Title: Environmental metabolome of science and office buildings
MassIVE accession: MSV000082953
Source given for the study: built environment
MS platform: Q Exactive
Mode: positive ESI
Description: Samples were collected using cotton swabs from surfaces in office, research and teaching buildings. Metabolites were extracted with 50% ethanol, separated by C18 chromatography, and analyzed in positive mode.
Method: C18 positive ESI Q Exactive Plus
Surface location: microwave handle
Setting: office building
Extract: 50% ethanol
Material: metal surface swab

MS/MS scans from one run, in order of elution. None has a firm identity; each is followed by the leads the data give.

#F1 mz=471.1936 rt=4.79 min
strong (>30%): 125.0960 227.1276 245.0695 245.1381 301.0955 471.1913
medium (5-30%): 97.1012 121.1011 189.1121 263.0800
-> Low-mass fragments fit 125.0960 C8H13O+, 121.1011 C9H13+, 97.1012 C7H13+. Formula: undetermined. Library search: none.

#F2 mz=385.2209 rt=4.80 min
strong (>30%): 95.0855 [C7H11+] 97.1011 [C7H13+] 125.0960 [C8H13O+] 189.1121 [C9H17O4+] 385.2224 [C20H33O7+ precursor]
medium (5-30%): 67.0543 [C5H7+] 83.0855 [C6H11+] 88.0756 99.0440 [C5H7O2+] 227.1275 [C12H19O4+]
-> Ion formula probably C20H33O7+. Another ion of the same compound would help confirm this. Confidence 0.84.

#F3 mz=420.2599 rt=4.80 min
strong (>30%): 95.0855 [C7H11+] 125.0960 [C8H13O+] 189.1121 [C9H17O4+] 215.1276 [C11H19O4+] 227.1275 [C12H19O4+] 245.1381 [C12H21O5+] 385.2217 [C20H33O7+]
medium (5-30%): 159.1016 [C8H15O3+] 213.1118 [C11H17O4+] 229.1429 [C12H21O4+]
-> Ion formula probably C20H38NO8+.

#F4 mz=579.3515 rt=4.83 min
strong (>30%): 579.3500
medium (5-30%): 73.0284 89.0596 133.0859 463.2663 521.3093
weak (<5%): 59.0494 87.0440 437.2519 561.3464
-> Low-mass fragments fit 133.0859 C6H13O3+, 89.0596 C4H9O2+, 87.0440 C4H7O2+, 73.0284 C3H5O2+, 59.0494 C3H7O+. Formula: undetermined. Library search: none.

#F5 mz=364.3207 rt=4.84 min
strong (>30%): 364.3206 [C23H42NO2+ precursor]
medium (5-30%): 69.0699 [C5H9+] 71.0492 [C4H7O+] 81.0699 [C6H9+] 91.0542 [C7H7+] 95.0855 [C7H11+] 109.1012 [C8H13+] 136.1120 [C9H14N+] 211.2057 [C14H27O+] 347.2087
-> Ion formula C23H42NO2+; adduct and structure open. This scan alone may not settle the call. Confidence 0.96.

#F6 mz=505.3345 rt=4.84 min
strong (>30%): 505.3340 [C24H50NaO9+ precursor]
weak (<5%): 89.0598 [C4H9O2+ from *COC(C)CO] 125.0960 [C8H13O+] 189.1120 [C9H17O4+] 227.1275 [C12H19O4+] 245.1380 [C12H21O5+] 301.1637 343.2095 [C16H32NaO6+] 347.0945 471.2585
-> [M+Na]+ of C24H50O9, probably PPG (8), CC(O)COC(C)COC(C)COC(C)COC(C)COC(C)COC(C)COC(C)CO. Another ion of the same compound would help confirm this. Confidence 0.80.

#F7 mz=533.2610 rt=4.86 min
strong (>30%): 89.0596 [C4H9O2+] 175.0965 [C8H15O4+] 213.1119 [C11H17O4+] 369.1904 [C19H29O7+] 387.2010 [C19H31O8+]
medium (5-30%): 83.0855 [C6H11+] 111.0804 [C7H11O+] 133.0858 [C6H13O3+] 231.1220 [C11H19O5+] 359.1710 [C17H27O8+]
-> Ion formula probably C25H41O12+. Confidence 0.55.

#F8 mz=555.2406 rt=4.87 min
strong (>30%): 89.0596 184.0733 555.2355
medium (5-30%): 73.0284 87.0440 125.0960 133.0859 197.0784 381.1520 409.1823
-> Precursor loses C6H10O4 to 409.1823. Low-mass fragments fit 133.0859 C6H13O3+, 125.0960 C8H13O+, 89.0596 C4H9O2+, 87.0440 C4H7O2+, 73.0284 C3H5O2+. Ranked ion formulas (unconfirmed): C25H40NaO12+ (88% of fragment height). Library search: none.

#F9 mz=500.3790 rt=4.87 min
strong (>30%): 59.0494 [C3H7O+] 117.0909 [C6H13O2+]
medium (5-30%): 57.0338 [C3H5O+] 85.0283 [C4H5O2+] 115.0753 [C6H11O2+] 127.0389 [C6H7O3+] 145.0494 [C6H9O4+] 175.1327 [C9H19O3+] 233.1745 [C12H25O4+] 483.3536 [C24H51O9+]
-> [M+NH4]+ of C24H50O9; best candidate, uncertain: PPG (8), CC(O)COC(C)COC(C)COC(C)COC(C)COC(C)COC(C)COC(C)CO. Likely class: Organooxygen compounds. Confidence 0.70.
Ranked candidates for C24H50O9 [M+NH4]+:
- PPG (8), CC(O)COC(C)COC(C)COC(C)COC(C)COC(C)COC(C)COC(C)CO, p=70%
- CC(O)COC(C)COC(C)COC(C)COCC(C)OCC(C)OCC(C)OCC(C)O, p=6%
- other, p=24%

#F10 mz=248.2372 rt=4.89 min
strong (>30%): 91.0542 [C7H7+ benzyl/tropylium] 248.2371 [C17H30N+ precursor]
medium (5-30%): 58.0654 [C3H8N+ dimethyliminium] 59.0494 156.1746 [C10H22N+]
weak (<5%): 57.0702 [C4H9+ from *CCCC] 92.0574 115.1117 124.0869 208.0783
-> [M]+ of C17H30N, probably Benzyl-dimethyl-octylammonium, CCCCCCCC[N+](C)(C)Cc1ccccc1. Likely class: Benzene and substituted derivatives. Confidence 0.76.
Ranked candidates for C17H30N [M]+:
- Benzyl-dimethyl-octylammonium, CCCCCCCC[N+](C)(C)Cc1ccccc1, p=76%
- other, p=24%

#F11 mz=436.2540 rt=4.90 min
strong (>30%): 113.0597 [C6H9O2+] 177.1272 [C12H17O+] 205.1223 [C13H17O2+] 237.1483 [C14H21O3+] 265.1433 327.1797 [C17H27O6+] 355.1749 [C18H27O7+] 387.2009 [C19H31O8+]
medium (5-30%): 233.1170 [C14H17O3+] 357.1905 [C18H29O7+]
-> Ion formula C20H38NO9+; adduct and structure open. This scan alone may not settle the call. Confidence 0.91.

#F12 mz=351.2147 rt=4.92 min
strong (>30%): 351.2145 [C18H32NaO5+ precursor]
medium (5-30%): 81.0699 [C6H9+] 95.0855 [C7H11+] 99.0441 [C5H7O2+] 107.0854 [C8H11+] 333.1719
weak (<5%): 93.0700 [C7H9+] 109.0647 [C7H9O+] 119.0855 [C9H11+] 333.2077
-> C18H32NaO5+; most likely C18H32O5 as [M+Na]+. No structure assigned. Another ion of the same compound would help confirm this. Confidence 0.72.

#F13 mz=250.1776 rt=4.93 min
strong (>30%): 250.1774 [C13H25NNaO2+ precursor]
medium (5-30%): 57.0702 [C4H9+] 59.0494 [C3H7O+] 81.0699 [C6H9+] 93.0700 [C7H9+] 95.0855 [C7H11+] 107.0855 [C8H11+] 121.1011 [C9H13+]
weak (<5%): 91.0542 [C7H7+] 149.0959 [C10H13O+]
-> Tentatively 13-aminotridec-8-enoic acid, NCCCCC=CCCCCCCC(=O)O or a related isomer (C13H25NO2, [M+Na]+). Likely class: Fatty Acyls. Another ion of the same compound would help confirm this. Confidence 0.62.

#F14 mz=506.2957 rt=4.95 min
strong (>30%): 227.1276 [C12H19O4+] 245.1379 [C12H21O5+] 471.2584 [C24H39O9+]
medium (5-30%): 89.0596 [C4H9O2+] 125.0960 [C8H13O+] 181.1222 [C11H17O2+] 189.1120 [C9H17O4+] 191.1065 [C12H15O2+] 283.1536 [C15H23O5+] 453.2482 [C24H37O8+]
-> C24H44NO10+; most likely C24H40O10 as [M+NH4]+. No structure assigned. Confidence 0.86.

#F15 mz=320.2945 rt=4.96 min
strong (>30%): 320.2944 [C21H38NO+ precursor]
medium (5-30%): 58.0654 [C3H8N+] 91.0542 [C7H7+] 212.2371 [C14H30N+] 228.2321 [C14H30NO+]
weak (<5%): 89.0597 95.0855 [C7H11+] 113.0959 [C7H13O+] 133.0859 195.1227
-> C21H38NO+; most likely C21H38NO as [M]+. No structure assigned. Likely class: Benzene and substituted derivatives. Confidence 0.85.
Ranked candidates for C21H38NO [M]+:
- benzyl-(12-hydroxydodecyl)-dimethylazanium, C[N+](C)(CCCCCCCCCCCCO)Cc1ccccc1, p=49%
- benzyl-(11-hydroxydodecyl)-dimethylazanium, CC(O)CCCCCCCCCC[N+](C)(C)Cc1ccccc1, p=8%
- benzyl-(2-hydroxydodecyl)-dimethylazanium, CCCCCCCCCCC(O)C[N+](C)(C)Cc1ccccc1, p=5%
- other, p=38%
